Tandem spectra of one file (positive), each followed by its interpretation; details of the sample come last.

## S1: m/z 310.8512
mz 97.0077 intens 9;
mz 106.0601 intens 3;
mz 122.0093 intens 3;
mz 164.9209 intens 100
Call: Likely inorganic or metal-containing ion. tR 11 s. Collision energy 27.5.

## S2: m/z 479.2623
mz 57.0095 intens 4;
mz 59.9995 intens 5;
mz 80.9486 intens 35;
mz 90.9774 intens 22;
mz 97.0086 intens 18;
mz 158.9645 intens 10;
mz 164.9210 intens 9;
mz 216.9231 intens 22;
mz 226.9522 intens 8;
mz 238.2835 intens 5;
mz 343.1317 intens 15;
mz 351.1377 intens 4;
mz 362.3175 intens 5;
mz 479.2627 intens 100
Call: Ion formula probably C24H40NaO8+. Another ion of the same compound would help confirm this. Some main peaks are unassigned, so the spectrum may be mixed. tR 86 s. Collision energy 27.5.

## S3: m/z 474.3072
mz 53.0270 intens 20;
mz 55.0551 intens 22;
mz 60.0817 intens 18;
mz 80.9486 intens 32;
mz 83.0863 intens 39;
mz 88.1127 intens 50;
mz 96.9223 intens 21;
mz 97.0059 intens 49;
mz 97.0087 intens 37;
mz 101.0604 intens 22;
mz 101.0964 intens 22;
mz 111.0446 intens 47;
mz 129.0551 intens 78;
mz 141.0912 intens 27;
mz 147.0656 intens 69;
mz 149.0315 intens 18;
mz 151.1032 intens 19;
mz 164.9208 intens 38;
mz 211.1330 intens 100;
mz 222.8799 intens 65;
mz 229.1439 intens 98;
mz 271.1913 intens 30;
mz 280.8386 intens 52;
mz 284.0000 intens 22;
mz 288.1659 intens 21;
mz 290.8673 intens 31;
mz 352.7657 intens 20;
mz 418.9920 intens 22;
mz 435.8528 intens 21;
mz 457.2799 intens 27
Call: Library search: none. Formula: undetermined. Small ions: 147.0656 C6H11O4+, 141.0912 C8H13O2+, 129.0551 C6H9O3+, 111.0446 C6H7O2+, 101.0964 C6H13O+, 101.0604 C5H9O2+, 88.1127 C5H14N+. tR 87 s. Collision energy 27.5.

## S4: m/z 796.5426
mz 57.0707 intens 67 (C4H9+);
mz 76.0918 intens 14;
mz 80.9435 intens 16;
mz 87.0447 intens 31 (C4H7O2+);
mz 89.0603 intens 100 (C4H9O2+);
mz 96.9145 intens 17;
mz 97.0070 intens 41;
mz 102.1288 intens 17;
mz 131.0703 intens 15 (C6H11O3+);
mz 133.0863 intens 64 (C6H13O3+);
mz 134.9150 intens 13;
mz 177.1123 intens 21 (C8H17O4+);
mz 202.0043 intens 15;
mz 233.1906 intens 50 (C16H25O+);
mz 251.8813 intens 16;
mz 275.1427 intens 20;
mz 277.2164 intens 47 (C18H29O2+);
mz 290.3634 intens 14;
mz 312.7391 intens 18;
mz 316.3281 intens 16;
mz 322.0465 intens 15;
mz 385.0546 intens 16;
mz 401.7598 intens 14;
mz 430.0196 intens 17;
mz 454.4131 intens 16;
mz 458.2843 intens 17
Call: C40H78NO14+; most likely C40H74O14 as [M+NH4]+. No structure assigned. Likely class: Benzene and substituted derivatives. A better scan would help confirm this. tR 100 s. Collision energy 27.5.
Possible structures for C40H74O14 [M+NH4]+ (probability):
Triton X-100.13, CC(C)(C)CC(C)(C)c1ccc(OCCOCCOCCOCCOCCOCCOCCOCCOCCOCCOCCOCCOCCO)cc1, p=43%
CCCCCCCCc1ccc(OCCOCCOCCOCCOCCOCCOCCOCCOCCOCCOCCOCCOCCO)cc1, p=13%
something else, p=44%

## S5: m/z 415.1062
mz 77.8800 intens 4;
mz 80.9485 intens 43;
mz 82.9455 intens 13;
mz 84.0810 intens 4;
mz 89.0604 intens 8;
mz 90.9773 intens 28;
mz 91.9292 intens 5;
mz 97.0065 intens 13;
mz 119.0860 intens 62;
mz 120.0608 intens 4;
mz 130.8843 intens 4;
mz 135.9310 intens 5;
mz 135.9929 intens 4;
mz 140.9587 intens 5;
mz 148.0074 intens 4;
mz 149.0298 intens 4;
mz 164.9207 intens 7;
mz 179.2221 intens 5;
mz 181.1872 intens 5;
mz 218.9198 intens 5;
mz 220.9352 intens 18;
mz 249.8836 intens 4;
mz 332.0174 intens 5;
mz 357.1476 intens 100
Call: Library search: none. Formula: undetermined. Small ions: 119.0860 C9H11+, 89.0604 C4H9O2+. The spectrum may be mixed. tR 105 s. Collision energy 27.5.

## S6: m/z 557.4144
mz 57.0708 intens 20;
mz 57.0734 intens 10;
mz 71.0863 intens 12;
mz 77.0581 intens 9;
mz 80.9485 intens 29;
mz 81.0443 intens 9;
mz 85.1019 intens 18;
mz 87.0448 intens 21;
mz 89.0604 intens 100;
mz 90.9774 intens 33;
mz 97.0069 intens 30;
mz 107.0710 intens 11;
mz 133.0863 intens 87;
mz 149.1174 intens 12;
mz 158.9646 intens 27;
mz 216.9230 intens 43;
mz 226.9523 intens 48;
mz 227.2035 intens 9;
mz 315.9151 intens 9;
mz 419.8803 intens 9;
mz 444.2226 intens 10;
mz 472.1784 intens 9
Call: Likely multiply charged ion. Another ion of the same compound would help confirm this. tR 279 s. Collision energy 27.5.

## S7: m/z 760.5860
mz 60.0816 intens 1;
mz 80.9485 intens 2;
mz 86.0971 intens 5 (C5H12N+);
mz 90.9772 intens 4;
mz 91.0580 intens 3;
mz 97.0079 intens 2;
mz 125.0002 intens 1;
mz 158.9644 intens 3;
mz 167.0559 intens 2;
mz 184.0738 intens 100 (C5H15NO4P+);
mz 198.9574 intens 1;
mz 209.1029 intens 1;
mz 216.9231 intens 14;
mz 225.0435 intens 2;
mz 226.9519 intens 25;
mz 239.0951 intens 3;
mz 241.0923 intens 1;
mz 299.0623 intens 6;
mz 300.0625 intens 2;
mz 301.0588 intens 3;
mz 352.8980 intens 5;
mz 359.0293 intens 3;
mz 360.0290 intens 2;
mz 361.0266 intens 2;
mz 415.0367 intens 1
Call: C42H83NO8P+; most likely C42H82NO8P as [M+H]+. No structure assigned. Likely class: Glycerophospholipids. The spectrum may be mixed. tR 869 s. Collision energy 27.5.

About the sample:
Source: Homo sapiens
Instrument: Thermo Q Exactive Orbitrap
Study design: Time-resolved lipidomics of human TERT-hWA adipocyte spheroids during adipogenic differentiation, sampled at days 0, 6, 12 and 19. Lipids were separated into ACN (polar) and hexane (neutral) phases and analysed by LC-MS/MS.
Extract: ACN phase
Material: Adipocyte spheroids
Strain: TERT-hWA
Treatment: adipogenic differentiation cocktail
Method: ACN phase; reversed phase C18; positive mode
Time: day 19
Data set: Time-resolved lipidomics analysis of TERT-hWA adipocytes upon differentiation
